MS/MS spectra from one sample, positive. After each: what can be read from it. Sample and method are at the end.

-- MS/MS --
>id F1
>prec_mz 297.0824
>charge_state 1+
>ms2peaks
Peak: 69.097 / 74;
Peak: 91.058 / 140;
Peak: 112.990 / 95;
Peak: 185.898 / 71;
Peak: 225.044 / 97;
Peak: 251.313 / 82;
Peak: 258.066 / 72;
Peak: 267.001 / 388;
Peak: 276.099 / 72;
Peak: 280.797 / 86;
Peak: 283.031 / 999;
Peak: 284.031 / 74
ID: Probably not a sample metabolite as such: iron adduct ion, FeC10H25O4S+. Observed at 157 s.

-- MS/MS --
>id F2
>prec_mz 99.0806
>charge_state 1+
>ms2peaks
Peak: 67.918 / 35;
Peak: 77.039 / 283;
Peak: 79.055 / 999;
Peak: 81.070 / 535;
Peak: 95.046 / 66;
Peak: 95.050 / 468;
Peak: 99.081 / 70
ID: Ion C6H11O+, likely [M+H]+ of C6H10O; structure open. Observed at 158 s.

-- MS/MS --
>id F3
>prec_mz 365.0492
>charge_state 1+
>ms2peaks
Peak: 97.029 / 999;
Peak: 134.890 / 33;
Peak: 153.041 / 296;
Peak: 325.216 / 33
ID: Tentatively Xanthosine 5'-monophosphate, O=c1[nH]c(=O)c2ncn(C3OC(COP(=O)(O)O)C(O)C3O)c2[nH]1 (C10H13N4O9P, [M+H]+). Observed at 160 s.
Ranked candidates for C10H13N4O9P [M+H]+: Xanthosine 5'-monophosphate, O=c1[nH]c(=O)c2ncn(C3OC(COP(=O)(O)O)C(O)C3O)c2[nH]1, p=0.61; O=c1[nH]c(=O)c2ncn(C3OC(CO)C(OP(=O)(O)O)C3O)c2[nH]1, p=0.05; O=c1[nH]c(=O)c2ncn(C3OC(C(O)P(=O)(O)O)C(O)C3O)c2[nH]1, p=0.04; Nc1nc2c(ncn2C2OC(COP(=O)(O)O)C(O)C2O)c(=O)o1, p=0.04; O=c1[nH]c(=O)c2ncn(C3OC(CO)C(O)C3OP(=O)(O)O)c2[nH]1, p=0.04; something else, p=0.22
Peak assignments: 153.041 C5H5N4O2+; 97.029 C5H5O2+

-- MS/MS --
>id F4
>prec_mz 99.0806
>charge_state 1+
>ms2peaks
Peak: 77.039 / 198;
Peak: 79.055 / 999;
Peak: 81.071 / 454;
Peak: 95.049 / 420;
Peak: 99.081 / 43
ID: Ion C6H11O+, likely [M+H]+ of C6H10O; structure open. Observed at 162 s.

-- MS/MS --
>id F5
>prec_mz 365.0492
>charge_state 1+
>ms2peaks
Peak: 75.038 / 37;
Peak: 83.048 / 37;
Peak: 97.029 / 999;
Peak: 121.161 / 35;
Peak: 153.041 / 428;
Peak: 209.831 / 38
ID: Tentatively Xanthosine 5'-monophosphate, O=c1[nH]c(=O)c2ncn(C3OC(COP(=O)(O)O)C(O)C3O)c2[nH]1 (C10H13N4O9P, [M+H]+). Likely class: Purine nucleotides. Observed at 165 s.
Ranked candidates for C10H13N4O9P [M+H]+: Xanthosine 5'-monophosphate, O=c1[nH]c(=O)c2ncn(C3OC(COP(=O)(O)O)C(O)C3O)c2[nH]1, p=0.61; O=c1[nH]c(=O)c2ncn(C3OC(CO)C(O)C3OP(=O)(O)O)c2[nH]1, p=0.09; O=c1[nH]c(=O)c2ncn(C3OC(CO)C(OP(=O)(O)O)C3O)c2[nH]1, p=0.03; something else, p=0.27
Peak assignments: 153.041 C5H5N4O2+; 97.029 C5H5O2+

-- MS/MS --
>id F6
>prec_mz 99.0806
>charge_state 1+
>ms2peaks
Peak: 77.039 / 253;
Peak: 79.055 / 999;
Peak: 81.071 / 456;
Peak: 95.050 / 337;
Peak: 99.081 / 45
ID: Ion C6H11O+, likely [M+H]+ of C6H10O; structure open. Observed at 165 s.

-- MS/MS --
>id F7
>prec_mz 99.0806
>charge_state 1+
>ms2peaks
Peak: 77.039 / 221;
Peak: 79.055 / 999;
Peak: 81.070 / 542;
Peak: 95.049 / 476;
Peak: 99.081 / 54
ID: Ion C6H11O+, likely [M+H]+ of C6H10O; structure open. Observed at 169 s.

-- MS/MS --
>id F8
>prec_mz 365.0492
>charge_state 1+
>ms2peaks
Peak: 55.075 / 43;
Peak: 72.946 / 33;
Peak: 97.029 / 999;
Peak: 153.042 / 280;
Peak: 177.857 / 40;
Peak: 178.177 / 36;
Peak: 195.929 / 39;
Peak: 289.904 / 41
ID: Tentatively Xanthosine 5'-monophosphate, O=c1[nH]c(=O)c2ncn(C3OC(COP(=O)(O)O)C(O)C3O)c2[nH]1 (C10H13N4O9P, [M+H]+). Observed at 170 s.
Ranked candidates for C10H13N4O9P [M+H]+: Xanthosine 5'-monophosphate, O=c1[nH]c(=O)c2ncn(C3OC(COP(=O)(O)O)C(O)C3O)c2[nH]1, p=0.65; O=c1[nH]c(=O)c2ncn(C3OC(C(O)P(=O)(O)O)C(O)C3O)c2[nH]1, p=0.04; O=c1[nH]c(=O)c2ncn(C3OC(CO)C(OP(=O)(O)O)C3O)c2[nH]1, p=0.04; O=c1[nH]c(=O)c2ncn(C3OC(CO)C(O)C3OP(=O)(O)O)c2[nH]1, p=0.04; O=c1c2ncn(C3OC(COP(=O)(O)O)C(O)C3O)c2ncn1O, p=0.04; something else, p=0.19
Peak assignments: 97.029 C5H5O2+

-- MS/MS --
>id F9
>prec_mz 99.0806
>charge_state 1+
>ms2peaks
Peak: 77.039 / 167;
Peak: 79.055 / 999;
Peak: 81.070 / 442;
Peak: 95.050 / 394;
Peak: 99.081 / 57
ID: Ion C6H11O+, likely [M+H]+ of C6H10O; structure open. Observed at 173 s.

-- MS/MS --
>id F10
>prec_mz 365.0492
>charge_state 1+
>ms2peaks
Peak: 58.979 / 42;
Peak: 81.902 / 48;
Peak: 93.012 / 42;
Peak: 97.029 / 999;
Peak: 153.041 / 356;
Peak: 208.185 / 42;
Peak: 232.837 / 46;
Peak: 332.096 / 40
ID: Tentatively Xanthosine 5'-monophosphate, O=c1[nH]c(=O)c2ncn(C3OC(COP(=O)(O)O)C(O)C3O)c2[nH]1 (C10H13N4O9P, [M+H]+). Observed at 175 s.
Ranked candidates for C10H13N4O9P [M+H]+: Xanthosine 5'-monophosphate, O=c1[nH]c(=O)c2ncn(C3OC(COP(=O)(O)O)C(O)C3O)c2[nH]1, p=0.61; O=c1[nH]c(=O)c2ncn(C3OC(CO)C(O)C3OP(=O)(O)O)c2[nH]1, p=0.08; O=c1[nH]c(=O)c2ncn(C3OC(CO)C(OP(=O)(O)O)C3O)c2[nH]1, p=0.04; O=c1c2ncn(C3OC(COP(=O)(O)O)C(O)C3O)c2ncn1O, p=0.04; O=c1[nH]c(=O)c2ncn(C3OC(C(O)P(=O)(O)O)C(O)C3O)c2[nH]1, p=0.04; something else, p=0.19
Peak assignments: 153.041 C5H5N4O2+; 97.029 C5H5O2+

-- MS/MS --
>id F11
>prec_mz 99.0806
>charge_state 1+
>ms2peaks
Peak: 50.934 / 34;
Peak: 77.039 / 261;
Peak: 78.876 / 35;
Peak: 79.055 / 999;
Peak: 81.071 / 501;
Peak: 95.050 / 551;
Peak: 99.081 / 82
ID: Ion C6H11O+, likely [M+H]+ of C6H10O; structure open. Observed at 177 s.

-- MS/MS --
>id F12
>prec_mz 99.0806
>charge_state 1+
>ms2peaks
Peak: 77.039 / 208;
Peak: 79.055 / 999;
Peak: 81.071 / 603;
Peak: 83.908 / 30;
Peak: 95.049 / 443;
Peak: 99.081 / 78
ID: Ion C6H11O+, likely [M+H]+ of C6H10O; structure open. Observed at 181 s.

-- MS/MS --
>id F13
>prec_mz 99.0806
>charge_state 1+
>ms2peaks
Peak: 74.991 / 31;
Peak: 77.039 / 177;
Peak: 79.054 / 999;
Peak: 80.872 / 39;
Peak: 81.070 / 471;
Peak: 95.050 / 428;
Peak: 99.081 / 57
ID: Ion C6H11O+, likely [M+H]+ of C6H10O; structure open. Observed at 184 s.

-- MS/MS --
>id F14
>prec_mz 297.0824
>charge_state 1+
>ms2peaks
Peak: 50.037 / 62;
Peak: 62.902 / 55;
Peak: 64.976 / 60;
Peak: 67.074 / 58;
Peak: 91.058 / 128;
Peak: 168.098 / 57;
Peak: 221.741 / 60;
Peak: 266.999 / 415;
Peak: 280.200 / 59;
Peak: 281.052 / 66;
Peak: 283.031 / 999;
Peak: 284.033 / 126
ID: Likely metal adduct ion. Observed at 185 s.

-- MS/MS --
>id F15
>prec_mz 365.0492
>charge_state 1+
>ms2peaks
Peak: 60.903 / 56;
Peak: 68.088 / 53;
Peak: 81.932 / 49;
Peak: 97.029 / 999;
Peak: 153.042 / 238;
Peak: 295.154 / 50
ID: Tentatively Xanthosine 5'-monophosphate, O=c1[nH]c(=O)c2ncn(C3OC(COP(=O)(O)O)C(O)C3O)c2[nH]1 (C10H13N4O9P, [M+H]+). Observed at 185 s.
Ranked candidates for C10H13N4O9P [M+H]+: Xanthosine 5'-monophosphate, O=c1[nH]c(=O)c2ncn(C3OC(COP(=O)(O)O)C(O)C3O)c2[nH]1, p=0.65; O=c1[nH]c(=O)c2ncn(C3OC(C(O)P(=O)(O)O)C(O)C3O)c2[nH]1, p=0.04; O=c1c2ncn(C3OC(COP(=O)(O)O)C(O)C3O)c2ncn1O, p=0.04; O=c1[nH]c(=O)c2cnn(C3OC(COP(=O)(O)O)C(O)C3O)c2[nH]1, p=0.04; O=c1[nH]c(=O)c2ncn(C3OC(CO)C(O)C3OP(=O)(O)O)c2[nH]1, p=0.03; something else, p=0.20
Peak assignments: 153.042 C3H10N2O3P+; 97.029 C5H5O2+

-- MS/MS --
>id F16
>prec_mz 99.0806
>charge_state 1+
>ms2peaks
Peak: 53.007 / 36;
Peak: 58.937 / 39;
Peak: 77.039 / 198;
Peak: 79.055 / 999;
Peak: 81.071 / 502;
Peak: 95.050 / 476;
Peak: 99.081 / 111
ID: Ion C6H11O+, likely [M+H]+ of C6H10O; structure open. Observed at 188 s.

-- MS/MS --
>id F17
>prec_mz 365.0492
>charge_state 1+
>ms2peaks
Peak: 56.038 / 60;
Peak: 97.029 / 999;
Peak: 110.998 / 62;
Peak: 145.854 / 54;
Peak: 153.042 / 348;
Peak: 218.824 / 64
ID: Tentatively Xanthosine 5'-monophosphate, O=c1[nH]c(=O)c2ncn(C3OC(COP(=O)(O)O)C(O)C3O)c2[nH]1 (C10H13N4O9P, [M+H]+). Observed at 190 s.
Ranked candidates for C10H13N4O9P [M+H]+: Xanthosine 5'-monophosphate, O=c1[nH]c(=O)c2ncn(C3OC(COP(=O)(O)O)C(O)C3O)c2[nH]1, p=0.61; O=c1[nH]c(=O)c2ncn(C3OC(CO)C(O)C3OP(=O)(O)O)c2[nH]1, p=0.06; O=c1[nH]c(=O)c2ncn(C3OC(CO)C(OP(=O)(O)O)C3O)c2[nH]1, p=0.05; O=c1[nH]c(=O)c2ncn(C3OC(C(O)P(=O)(O)O)C(O)C3O)c2[nH]1, p=0.04; Nc1nc2c(ncn2C2OC(COP(=O)(O)O)C(O)C2O)c(=O)o1, p=0.03; something else, p=0.21
Peak assignments: 97.029 C5H5O2+

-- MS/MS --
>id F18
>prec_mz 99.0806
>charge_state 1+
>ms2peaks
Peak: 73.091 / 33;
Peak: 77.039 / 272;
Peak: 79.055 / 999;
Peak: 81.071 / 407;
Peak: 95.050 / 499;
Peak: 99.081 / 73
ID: Ion C6H11O+, likely [M+H]+ of C6H10O; structure open. Observed at 192 s.

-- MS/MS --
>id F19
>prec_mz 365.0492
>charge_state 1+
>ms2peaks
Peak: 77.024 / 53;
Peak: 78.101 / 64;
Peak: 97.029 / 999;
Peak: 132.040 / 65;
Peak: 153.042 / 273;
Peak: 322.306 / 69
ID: Tentatively Xanthosine 5'-monophosphate, O=c1[nH]c(=O)c2ncn(C3OC(COP(=O)(O)O)C(O)C3O)c2[nH]1 (C10H13N4O9P, [M+H]+). Observed at 195 s.
Ranked candidates for C10H13N4O9P [M+H]+: Xanthosine 5'-monophosphate, O=c1[nH]c(=O)c2ncn(C3OC(COP(=O)(O)O)C(O)C3O)c2[nH]1, p=0.61; O=c1c2ncn(C3OC(COP(=O)(O)O)C(O)C3O)c2ncn1O, p=0.05; O=c1[nH]c(=O)c2ncn(C3OC(C(O)P(=O)(O)O)C(O)C3O)c2[nH]1, p=0.04; O=c1[nH]c(=O)c2ncn(C3OC(CO)C(O)C3OP(=O)(O)O)c2[nH]1, p=0.04; O=c1[nH]c(=O)c2ncn(C3OC(CO)C(OP(=O)(O)O)C3O)c2[nH]1, p=0.04; something else, p=0.22
Peak assignments: 132.040 C3H6N3O3+; 97.029 C5H5O2+; 77.024 C2H5O3+

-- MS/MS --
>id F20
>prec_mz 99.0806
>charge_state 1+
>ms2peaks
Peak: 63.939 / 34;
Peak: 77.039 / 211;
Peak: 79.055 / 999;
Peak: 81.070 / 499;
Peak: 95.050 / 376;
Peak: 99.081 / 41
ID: Ion C6H11O+, likely [M+H]+ of C6H10O; structure open. Observed at 199 s.

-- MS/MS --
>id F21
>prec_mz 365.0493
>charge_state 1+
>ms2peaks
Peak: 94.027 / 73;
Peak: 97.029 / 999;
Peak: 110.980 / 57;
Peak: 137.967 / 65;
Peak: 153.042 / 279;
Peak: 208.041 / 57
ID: Tentatively Xanthosine 5'-monophosphate, O=c1[nH]c(=O)c2ncn(C3OC(COP(=O)(O)O)C(O)C3O)c2[nH]1 (C10H13N4O9P, [M+H]+). Observed at 200 s.
Ranked candidates for C10H13N4O9P [M+H]+: Xanthosine 5'-monophosphate, O=c1[nH]c(=O)c2ncn(C3OC(COP(=O)(O)O)C(O)C3O)c2[nH]1, p=0.61; O=c1[nH]c(=O)c2ncn(C3OC(C(O)P(=O)(O)O)C(O)C3O)c2[nH]1, p=0.05; O=c1c2ncn(C3OC(COP(=O)(O)O)C(O)C3O)c2ncn1O, p=0.05; O=c1[nH]c(=O)c2ncn(C3OC(CO)C(O)C3OP(=O)(O)O)c2[nH]1, p=0.04; O=c1[nH]c(=O)c2ncn(C3OC(CO)C(OP(=O)(O)O)C3O)c2[nH]1, p=0.04; something else, p=0.21
Peak assignments: 97.029 C5H5O2+

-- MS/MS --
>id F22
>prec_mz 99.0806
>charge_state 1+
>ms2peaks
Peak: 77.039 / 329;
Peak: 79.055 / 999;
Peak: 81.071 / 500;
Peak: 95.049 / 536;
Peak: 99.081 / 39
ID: Ion C6H11O+, likely [M+H]+ of C6H10O; structure open. Observed at 203 s.

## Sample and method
MS platform: Thermo Fusion
Sample: run type: standard; material: metabolite standards
Study: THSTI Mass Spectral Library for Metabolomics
